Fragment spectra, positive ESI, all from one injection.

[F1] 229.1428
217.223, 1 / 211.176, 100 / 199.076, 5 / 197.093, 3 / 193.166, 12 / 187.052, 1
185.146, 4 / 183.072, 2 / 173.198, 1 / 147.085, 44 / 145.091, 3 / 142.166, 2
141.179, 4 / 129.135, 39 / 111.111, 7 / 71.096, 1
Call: Tentative composition C12H21O4+. A better scan would help confirm this. Some main peaks are unassigned, so the spectrum may be mixed. Elutes at 8.4 min.

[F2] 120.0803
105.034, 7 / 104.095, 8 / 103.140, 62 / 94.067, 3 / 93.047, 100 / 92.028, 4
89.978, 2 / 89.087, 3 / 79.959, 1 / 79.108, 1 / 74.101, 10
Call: Tentative composition C8H10N+. A better scan would help confirm this. Some main peaks are unassigned, so the spectrum may be mixed. Elutes at 8.3 min.

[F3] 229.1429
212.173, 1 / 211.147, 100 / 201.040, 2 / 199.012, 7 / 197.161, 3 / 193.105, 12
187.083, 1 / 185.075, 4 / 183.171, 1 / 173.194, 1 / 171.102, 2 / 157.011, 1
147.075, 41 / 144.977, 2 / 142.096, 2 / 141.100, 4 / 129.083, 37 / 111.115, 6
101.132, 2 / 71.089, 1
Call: Tentative composition C12H21O4+. A better scan would help confirm this. Some main peaks are unassigned, so the spectrum may be mixed. Elutes at 8.4 min.

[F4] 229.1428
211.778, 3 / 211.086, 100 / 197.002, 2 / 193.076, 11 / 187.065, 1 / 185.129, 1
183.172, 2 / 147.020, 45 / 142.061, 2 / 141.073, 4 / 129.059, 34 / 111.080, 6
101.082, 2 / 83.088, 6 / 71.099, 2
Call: Tentative composition C12H21O4+. A better scan would help confirm this. Some main peaks are unassigned, so the spectrum may be mixed. Elutes at 7.9 min.

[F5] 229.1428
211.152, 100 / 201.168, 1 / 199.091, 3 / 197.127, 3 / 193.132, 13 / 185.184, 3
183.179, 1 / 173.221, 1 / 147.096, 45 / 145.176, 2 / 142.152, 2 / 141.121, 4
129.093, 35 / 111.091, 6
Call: Tentative composition C12H21O4+. A better scan would help confirm this. Some main peaks are unassigned, so the spectrum may be mixed. Elutes at 8.3 min.

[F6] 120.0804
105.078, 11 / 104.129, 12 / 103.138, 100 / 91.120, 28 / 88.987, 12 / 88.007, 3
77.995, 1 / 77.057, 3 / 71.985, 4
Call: Tentative composition C8H10N+. A better scan would help confirm this. Some main peaks are unassigned, so the spectrum may be mixed. Elutes at 8.4 min.

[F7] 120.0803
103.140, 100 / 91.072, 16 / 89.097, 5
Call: Tentative composition C8H10N+. A better scan would help confirm this. Some main peaks are unassigned, so the spectrum may be mixed. Elutes at 8.1 min.

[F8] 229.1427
211.131, 100 "C12H19O3+" / 201.163, 2 / 199.178, 2 / 197.061, 3 / 193.120, 13 / 185.076, 2
183.050, 1 / 147.076, 40 / 145.159, 1 / 142.103, 3 / 141.104, 5 / 129.091, 37 "C7H13O2+"
83.111, 4
Call: Tentative composition C12H21O4+. Confidence 0.57. Elutes at 8.3 min.

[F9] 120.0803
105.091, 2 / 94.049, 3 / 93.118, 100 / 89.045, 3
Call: Tentative composition C8H10N+. A better scan would help confirm this. Some main peaks are unassigned, so the spectrum may be mixed. Elutes at 8.1 min.

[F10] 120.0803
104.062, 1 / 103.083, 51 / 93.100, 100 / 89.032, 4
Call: Tentative composition C8H10N+. A better scan would help confirm this. Some main peaks are unassigned, so the spectrum may be mixed. Elutes at 8.0 min.

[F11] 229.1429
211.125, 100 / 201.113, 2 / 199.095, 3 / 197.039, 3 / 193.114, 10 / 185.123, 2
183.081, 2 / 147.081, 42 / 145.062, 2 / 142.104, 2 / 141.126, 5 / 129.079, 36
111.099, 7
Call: Tentative composition C12H21O4+. A better scan would help confirm this. Some main peaks are unassigned, so the spectrum may be mixed. Elutes at 8.3 min.

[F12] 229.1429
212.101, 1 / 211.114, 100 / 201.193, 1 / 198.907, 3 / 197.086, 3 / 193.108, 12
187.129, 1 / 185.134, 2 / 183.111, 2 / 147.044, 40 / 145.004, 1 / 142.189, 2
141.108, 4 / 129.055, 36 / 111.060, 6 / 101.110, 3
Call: Tentative composition C12H21O4+. A better scan would help confirm this. Some main peaks are unassigned, so the spectrum may be mixed. Elutes at 8.3 min.

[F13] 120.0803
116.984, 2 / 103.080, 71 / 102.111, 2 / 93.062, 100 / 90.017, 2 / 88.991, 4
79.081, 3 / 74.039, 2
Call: Tentative composition C8H10N+. A better scan would help confirm this. Some main peaks are unassigned, so the spectrum may be mixed. Elutes at 8.0 min.

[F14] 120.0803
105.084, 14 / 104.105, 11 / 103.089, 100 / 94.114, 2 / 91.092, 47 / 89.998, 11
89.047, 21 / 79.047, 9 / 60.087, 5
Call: Tentative composition C8H10N+. A better scan would help confirm this. Some main peaks are unassigned, so the spectrum may be mixed. Elutes at 8.3 min.

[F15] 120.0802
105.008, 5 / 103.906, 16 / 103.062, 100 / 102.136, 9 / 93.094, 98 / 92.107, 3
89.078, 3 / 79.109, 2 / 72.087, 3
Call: Tentative composition C8H10N+. A better scan would help confirm this. Some main peaks are unassigned, so the spectrum may be mixed. Elutes at 8.3 min.

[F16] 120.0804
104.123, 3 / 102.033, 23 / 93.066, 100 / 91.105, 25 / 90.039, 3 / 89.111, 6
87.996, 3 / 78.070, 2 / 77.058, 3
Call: Tentative composition C8H10N+. A better scan would help confirm this. Some main peaks are unassigned, so the spectrum may be mixed. Elutes at 8.4 min.

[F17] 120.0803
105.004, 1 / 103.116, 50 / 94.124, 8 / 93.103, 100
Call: Tentative composition C8H10N+. A better scan would help confirm this. Some main peaks are unassigned, so the spectrum may be mixed. Elutes at 8.2 min.

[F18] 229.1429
211.132, 100 "C12H19O3+" / 199.067, 3 / 197.093, 3 / 193.102, 11 / 185.078, 3 / 183.086, 2
147.047, 43 / 145.096, 2 / 142.105, 2 / 141.089, 4 / 129.075, 37 / 111.065, 7
83.070, 5
Call: Tentative composition C12H21O4+. A better scan would help confirm this. Confidence 0.83. Elutes at 8.3 min.

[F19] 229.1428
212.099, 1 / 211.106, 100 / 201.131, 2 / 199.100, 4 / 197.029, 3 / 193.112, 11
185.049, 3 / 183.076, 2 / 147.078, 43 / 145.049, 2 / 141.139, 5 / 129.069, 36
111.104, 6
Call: Tentative composition C12H21O4+. A better scan would help confirm this. Some main peaks are unassigned, so the spectrum may be mixed. Elutes at 8.3 min.

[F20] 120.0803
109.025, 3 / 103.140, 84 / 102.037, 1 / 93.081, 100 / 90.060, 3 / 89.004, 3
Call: Tentative composition C8H10N+. A better scan would help confirm this. Some main peaks are unassigned, so the spectrum may be mixed. Elutes at 8.1 min.

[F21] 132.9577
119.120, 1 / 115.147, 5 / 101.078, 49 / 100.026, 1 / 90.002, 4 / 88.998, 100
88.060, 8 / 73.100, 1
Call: Likely inorganic or metal-containing ion. A better scan would help confirm this. Confidence 0.70. Elutes at 8.4 min.

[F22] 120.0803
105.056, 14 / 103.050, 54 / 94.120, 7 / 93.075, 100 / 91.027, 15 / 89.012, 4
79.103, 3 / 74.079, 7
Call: Tentative composition C8H10N+. A better scan would help confirm this. Some main peaks are unassigned, so the spectrum may be mixed. Elutes at 8.3 min.

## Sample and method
Organism: Homo sapiens
Instrument: LTQ Orbitrap Velos (Thermo Scientific)
Preparation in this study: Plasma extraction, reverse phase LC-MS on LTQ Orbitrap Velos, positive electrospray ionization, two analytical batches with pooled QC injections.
Study design: Untargeted metabolomics of maternal plasma to study metabolic changes across the three trimesters of pregnancy. Runs are individual plasma samples and pooled QC injections acquired in two batches in positive mode.
Material: maternal plasma
Title: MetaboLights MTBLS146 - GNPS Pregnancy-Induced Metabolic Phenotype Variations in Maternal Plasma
Keywords: Homo sapiens
